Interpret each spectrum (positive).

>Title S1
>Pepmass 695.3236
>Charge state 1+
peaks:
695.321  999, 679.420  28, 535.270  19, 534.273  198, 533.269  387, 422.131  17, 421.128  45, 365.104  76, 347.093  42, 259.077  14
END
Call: Ion formula probably C33H52NaO14+. RT = 481 s.
Peak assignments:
  695.321 C33H52NaO14+ (precursor)
  535.270 C23H44NaO12+
  533.269 C27H42NaO9+
  365.104 C12H22NaO11+
  347.093 C12H20NaO10+

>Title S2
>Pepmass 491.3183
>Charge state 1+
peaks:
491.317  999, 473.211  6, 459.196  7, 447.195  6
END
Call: Composition C23H48NaO9+; not identified further. Another ion of the same compound would help confirm this. RT = 448 s

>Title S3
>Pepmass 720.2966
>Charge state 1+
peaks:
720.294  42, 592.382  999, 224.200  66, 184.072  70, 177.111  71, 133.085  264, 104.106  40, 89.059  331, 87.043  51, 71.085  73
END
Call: Small ions: 133.085 C6H13O3+, 89.059 C4H9O2+, 87.043 C4H7O2+, 71.085 C5H11+. Possible markers: 133.085 (polyethylene glycol unit), 89.059 (polyethylene glycol unit). RT = 519 s

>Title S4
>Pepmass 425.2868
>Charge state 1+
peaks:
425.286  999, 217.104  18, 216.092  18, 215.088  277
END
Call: Ion C22H42NaO6+, likely [M+Na]+ of C22H42O6; structure open. Estimated probability 0.75. RT = 519 s.
Peak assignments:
  425.286 C22H42NaO6+ (precursor)
  217.104 C8H18NaO5+
  215.088 C8H16NaO5+

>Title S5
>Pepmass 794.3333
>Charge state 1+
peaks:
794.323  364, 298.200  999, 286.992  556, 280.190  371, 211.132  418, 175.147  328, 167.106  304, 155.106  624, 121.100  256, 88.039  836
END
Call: Small ions: 167.106 C10H15O2+, 155.106 C9H15O2+, 121.100 C9H13+, 88.039 C3H6NO2+. RT = 487 s

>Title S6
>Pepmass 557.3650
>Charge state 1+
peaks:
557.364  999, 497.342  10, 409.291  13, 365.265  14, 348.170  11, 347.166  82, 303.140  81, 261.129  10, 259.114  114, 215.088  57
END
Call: Ion formula probably C28H54NaO9+. Estimated probability 0.68. RT = 525 s.
Peak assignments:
  557.364 C28H54NaO9+ (precursor)
  497.342 C26H50NaO7+
  409.291 C22H42NaO5+
  365.265 C20H38NaO4+
  347.166 C14H28NaO8+
  303.140 C12H24NaO7+
  261.129 C10H22NaO6+
  259.114 C10H20NaO6+
  215.088 C8H16NaO5+

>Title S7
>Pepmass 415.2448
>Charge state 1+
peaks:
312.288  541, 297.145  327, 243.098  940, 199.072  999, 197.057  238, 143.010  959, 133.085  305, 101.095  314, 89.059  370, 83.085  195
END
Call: Ion C18H40O8P+, likely [M+H]+ of C18H39O8P; structure open. Estimated probability 0.99. RT = 484 s.
Chance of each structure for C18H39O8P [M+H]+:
  bis(2-butoxyethyl) 2-(3-hydroxybutoxy)ethyl phosphate, CCCCOCCOP(=O)(OCCOCCCC)OCCOCCC(C)O: 0.24
  bis(2-butoxyethyl) 2-(4-hydroxybutoxy)ethyl phosphate, CCCCOCCOP(=O)(OCCOCCCC)OCCOCCCCO: 0.10
  bis(2-butoxyethyl) 2-(2-hydroxybutoxy)ethyl phosphate, CCCCOCCOP(=O)(OCCOCCCC)OCCOCC(O)CC (in silico): 0.05
  other: 0.61
Peak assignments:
  297.145 C12H26O6P+
  243.098 C8H20O6P+
  199.072 C6H16O5P+
  197.057 C6H14O5P+
  143.010 C2H8O5P+
  133.085 C6H13O3+
  101.095 C6H13O+
  89.059 C4H9O2+
  83.085 C6H11+

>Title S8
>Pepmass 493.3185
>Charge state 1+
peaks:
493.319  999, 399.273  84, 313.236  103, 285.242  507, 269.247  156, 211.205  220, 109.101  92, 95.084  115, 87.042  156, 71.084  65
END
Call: Small ions: 109.101 C8H13+. Ranked ion formulas (unconfirmed): C25H49O7S+ 0.23. RT = 537 s

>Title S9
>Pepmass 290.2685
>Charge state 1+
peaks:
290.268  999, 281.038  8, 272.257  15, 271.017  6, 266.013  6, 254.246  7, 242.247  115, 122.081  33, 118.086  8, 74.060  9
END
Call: [M+H]+ of C16H35NO3; a weak lead is N,N-bis(2-hydroxyethyl)dodecan-1-amine oxide, CCCCCCCCCCCC[N+]([O-])(CCO)CCO or something close to it. Likely class: Organonitrogen compounds. Estimated probability 0.65. RT = 451 s.
Chance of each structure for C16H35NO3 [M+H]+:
  N,N-bis(2-hydroxyethyl)dodecan-1-amine oxide, CCCCCCCCCCCC[N+]([O-])(CCO)CCO: 0.65
  other: 0.35
Peak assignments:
  290.268 C16H36NO3+ (precursor)
  272.257 C16H34NO2+
  254.246 C16H32NO+
  242.247 C15H32NO+
  122.081 C4H12NO3+
  118.086 C5H12NO2+
  74.060 C3H8NO+

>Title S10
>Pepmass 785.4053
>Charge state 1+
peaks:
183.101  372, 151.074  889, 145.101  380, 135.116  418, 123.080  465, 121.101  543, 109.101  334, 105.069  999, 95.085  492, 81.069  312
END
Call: Small ions: 145.101 C11H13+, 135.116 C10H15+, 123.080 C8H11O+, 121.101 C9H13+, 109.101 C8H13+, 105.069 C8H9+, 95.085 C7H11+, 81.069 C6H9+. RT = 541 s

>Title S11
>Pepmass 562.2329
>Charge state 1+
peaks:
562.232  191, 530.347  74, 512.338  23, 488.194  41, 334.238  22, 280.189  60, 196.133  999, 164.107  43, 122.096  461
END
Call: Ranked ion formulas (unconfirmed): C21H40NO16+ 0.79; C34H32N3O5+ 0.17. Assuming C21H40NO16+: fragment formulas: 488.194 C18H34NO14+, 280.189 C16H26NO3+, 196.133 C11H18NO2+, 164.107 C10H14NO+. RT = 426 s

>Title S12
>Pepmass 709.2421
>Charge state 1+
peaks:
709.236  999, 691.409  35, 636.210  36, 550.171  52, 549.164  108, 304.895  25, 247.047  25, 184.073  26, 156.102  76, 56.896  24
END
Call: No confident match or formula. RT = 431 s

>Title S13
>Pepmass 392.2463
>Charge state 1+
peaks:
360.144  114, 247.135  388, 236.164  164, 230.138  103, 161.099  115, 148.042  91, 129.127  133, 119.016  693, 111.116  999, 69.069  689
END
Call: Ion formula probably C19H38NO5S+. Estimated probability 0.65. RT = 427 s.
Peak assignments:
  247.135 C12H23O3S+
  230.138 C11H20NO4+
  161.099 C8H17OS+
  148.042 C5H10NO2S+
  129.127 C8H17O+
  119.016 C4H7O2S+
  111.116 C8H15+
  69.069 C5H9+

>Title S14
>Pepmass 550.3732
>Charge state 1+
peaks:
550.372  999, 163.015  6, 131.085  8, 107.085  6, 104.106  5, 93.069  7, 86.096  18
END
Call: Ion formula probably C31H52NO7+. Estimated probability 0.51. RT = 537 s.
Peak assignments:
  550.372 C31H52NO7+ (precursor)
  131.085 C10H11+
  107.085 C8H11+
  104.106 C5H14NO+
  93.069 C7H9+
  86.096 C5H12N+

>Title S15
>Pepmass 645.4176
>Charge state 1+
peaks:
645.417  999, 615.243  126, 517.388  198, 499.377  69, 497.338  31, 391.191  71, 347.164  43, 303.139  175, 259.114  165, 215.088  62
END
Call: No confident match or formula. RT = 527 s

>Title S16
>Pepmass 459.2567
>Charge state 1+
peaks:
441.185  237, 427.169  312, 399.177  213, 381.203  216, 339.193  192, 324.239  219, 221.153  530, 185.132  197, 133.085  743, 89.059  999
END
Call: Small ions: 133.085 C6H13O3+, 89.059 C4H9O2+. Possible markers: 133.085 (polyethylene glycol unit), 89.059 (polyethylene glycol unit). RT = 453 s

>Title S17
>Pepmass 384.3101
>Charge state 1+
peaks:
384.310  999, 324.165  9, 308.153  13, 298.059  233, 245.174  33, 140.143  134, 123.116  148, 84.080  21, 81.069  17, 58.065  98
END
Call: Composition C22H42NO4+; not identified further. Estimated probability 1.00. RT = 454 s.
Peak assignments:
  384.310 C22H42NO4+ (precursor)
  245.174 C13H25O4+
  140.143 C9H18N+
  123.116 C9H15+
  84.080 C5H10N+
  81.069 C6H9+
  58.065 C3H8N+

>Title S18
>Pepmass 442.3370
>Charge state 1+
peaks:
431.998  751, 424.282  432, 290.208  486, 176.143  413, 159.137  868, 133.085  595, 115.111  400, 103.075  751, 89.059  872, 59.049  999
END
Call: Composition C21H48NO8+; not identified further. This scan alone may not settle the call. Estimated probability 0.95. RT = 444 s.
Peak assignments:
  176.143 C12H18N+
  159.137 C9H19O2+
  133.085 C6H13O3+
  115.111 C7H15O+
  103.075 C5H11O2+
  89.059 C4H9O2+
  59.049 C3H7O+

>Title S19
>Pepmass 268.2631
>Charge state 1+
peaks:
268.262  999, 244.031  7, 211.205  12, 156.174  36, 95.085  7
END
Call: Ion C17H34NO+, likely [M+H]+ of C17H33NO; structure open. Estimated probability 0.81. RT = 512 s.
Peak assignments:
  268.262 C17H34NO+ (precursor)
  211.205 C14H27O+
  156.174 C10H22N+
  95.085 C7H11+

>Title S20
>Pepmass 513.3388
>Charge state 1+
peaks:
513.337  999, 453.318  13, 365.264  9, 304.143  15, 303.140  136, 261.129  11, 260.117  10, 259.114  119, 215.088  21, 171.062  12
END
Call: Ion C26H50NaO8+, likely [M+Na]+ of C26H50O8; structure open. This scan alone may not settle the call. Estimated probability 0.71. RT = 525 s.
Peak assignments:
  513.337 C26H50NaO8+ (precursor)
  453.318 C24H46NaO6+
  365.264 C20H38NaO4+
  303.140 C12H24NaO7+
  261.129 C10H22NaO6+
  259.114 C10H20NaO6+
  215.088 C8H16NaO5+
  171.062 C6H12NaO4+

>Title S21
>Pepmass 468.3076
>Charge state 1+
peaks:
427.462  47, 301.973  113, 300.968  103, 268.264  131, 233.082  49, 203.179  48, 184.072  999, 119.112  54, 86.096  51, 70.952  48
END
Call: Composition C22H47NO7P+; not identified further. Likely class: Glycerophospholipids. This scan alone may not settle the call. Estimated probability 0.98. RT = 510 s.
Peak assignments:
  203.179 C15H23+
  184.072 C5H15NO4P+
  86.096 C5H12N+

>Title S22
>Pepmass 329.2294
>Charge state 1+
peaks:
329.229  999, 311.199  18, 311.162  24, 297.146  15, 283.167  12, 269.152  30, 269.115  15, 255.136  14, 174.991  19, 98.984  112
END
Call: Composition C16H34NaO5+; not identified further. Another ion of the same compound would help confirm this. RT = 493 s

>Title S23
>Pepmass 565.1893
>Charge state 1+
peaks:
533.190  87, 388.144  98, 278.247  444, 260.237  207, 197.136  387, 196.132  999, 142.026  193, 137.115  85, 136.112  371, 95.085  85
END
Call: Small ions: 136.112 C9H14N+, 95.085 C7H11+. RT = 422 s

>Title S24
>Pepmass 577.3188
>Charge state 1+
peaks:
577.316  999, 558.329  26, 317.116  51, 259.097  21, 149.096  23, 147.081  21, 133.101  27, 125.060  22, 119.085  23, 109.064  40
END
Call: Composition C26H50NaO12+; not identified further. Another ion of the same compound would help confirm this. Estimated probability 0.96. RT = 429 s.
Peak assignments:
  577.316 C26H50NaO12+ (precursor)
  149.096 C10H13O+
  147.081 C10H11O+
  133.101 C10H13+
  125.060 C7H9O2+
  119.085 C9H11+
  109.064 C7H9O+

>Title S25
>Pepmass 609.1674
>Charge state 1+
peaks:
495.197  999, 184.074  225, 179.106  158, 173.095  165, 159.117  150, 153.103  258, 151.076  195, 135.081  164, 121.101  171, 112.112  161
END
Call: Small ions: 173.095 C12H13O+. RT = 508 s

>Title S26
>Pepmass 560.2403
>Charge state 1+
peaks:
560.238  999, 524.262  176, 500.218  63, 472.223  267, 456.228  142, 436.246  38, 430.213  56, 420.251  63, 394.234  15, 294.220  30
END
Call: Precursor loses HCl to 524.262, C2H4O2 to 500.218. Ranked ion formulas (unconfirmed): C30H39ClNO7+ 0.09. RT = 437 s

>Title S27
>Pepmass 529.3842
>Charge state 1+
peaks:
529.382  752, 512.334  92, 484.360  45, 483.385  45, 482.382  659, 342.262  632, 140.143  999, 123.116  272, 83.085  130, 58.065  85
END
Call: Ion formula probably C28H53N2O7+. Estimated probability 0.58. RT = 446 s.
Peak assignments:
  529.382 C28H53N2O7+ (precursor)
  484.360 C27H50NO6+
  342.262 C19H36NO4+
  140.143 C9H18N+
  123.116 C9H15+
  83.085 C6H11+
  58.065 C3H8N+

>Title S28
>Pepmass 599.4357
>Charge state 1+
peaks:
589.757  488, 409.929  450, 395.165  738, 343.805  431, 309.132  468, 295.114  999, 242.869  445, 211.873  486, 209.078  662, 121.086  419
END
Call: Composition C30H63O11+; not identified further. This scan alone may not settle the call. RT = 503 s

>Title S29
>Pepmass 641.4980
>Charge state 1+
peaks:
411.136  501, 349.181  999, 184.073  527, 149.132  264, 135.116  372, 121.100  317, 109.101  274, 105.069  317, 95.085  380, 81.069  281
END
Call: Small ions: 149.132 C11H17+, 135.116 C10H15+, 121.100 C9H13+, 109.101 C8H13+, 105.069 C8H9+, 95.085 C7H11+, 81.069 C6H9+. RT = 530 s

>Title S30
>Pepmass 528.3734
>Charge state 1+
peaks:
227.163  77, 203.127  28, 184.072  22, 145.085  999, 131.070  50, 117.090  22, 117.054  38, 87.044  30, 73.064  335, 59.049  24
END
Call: Ion C25H54NO10+, likely [M+NH4]+ of C25H50O10; structure open. Estimated probability 0.83. RT = 504 s.
Peak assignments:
  227.163 C13H23O3+
  145.085 C7H13O3+
  131.070 C6H11O3+
  73.064 C4H9O+

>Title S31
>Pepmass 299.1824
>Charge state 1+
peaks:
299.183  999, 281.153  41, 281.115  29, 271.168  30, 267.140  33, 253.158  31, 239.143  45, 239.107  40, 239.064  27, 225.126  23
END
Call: Probably not a sample metabolite as such: calcium adduct ion, CaC14H31N2S+. Estimated probability 0.62. RT = 460 s

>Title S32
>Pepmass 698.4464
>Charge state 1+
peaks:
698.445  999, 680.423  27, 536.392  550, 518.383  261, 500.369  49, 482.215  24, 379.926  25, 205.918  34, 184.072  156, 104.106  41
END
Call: Ion formula probably C37H64NO11+. Estimated probability 0.57. RT = 489 s.
Peak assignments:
  698.445 C37H64NO11+ (precursor)
  536.392 C31H54NO6+
  518.383 C31H52NO5+
  184.072 C9H12O4+•
  104.106 C5H14NO+

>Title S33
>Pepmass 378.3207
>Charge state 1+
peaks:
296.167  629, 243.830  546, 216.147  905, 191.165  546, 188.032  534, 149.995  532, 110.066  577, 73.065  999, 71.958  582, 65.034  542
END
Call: Composition C20H44NO5+; not identified further. This scan alone may not settle the call. RT = 564 s

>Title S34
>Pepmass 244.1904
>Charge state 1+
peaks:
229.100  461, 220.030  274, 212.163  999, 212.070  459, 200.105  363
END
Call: Ion formula probably C13H26NO3+. RT = 435 s

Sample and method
Source given for the study: environmental samples
Instrument: LTQ Orbitrap Elite
This injection: setting: surf zone; material: seawater or river water; method: LC-MS/MS positive mode, LTQ Orbitrap Elite; site: Border Field; latitude and longitude as deposited: 32.54 N, 117.13 W; extract: PPL solid-phase extraction
Title: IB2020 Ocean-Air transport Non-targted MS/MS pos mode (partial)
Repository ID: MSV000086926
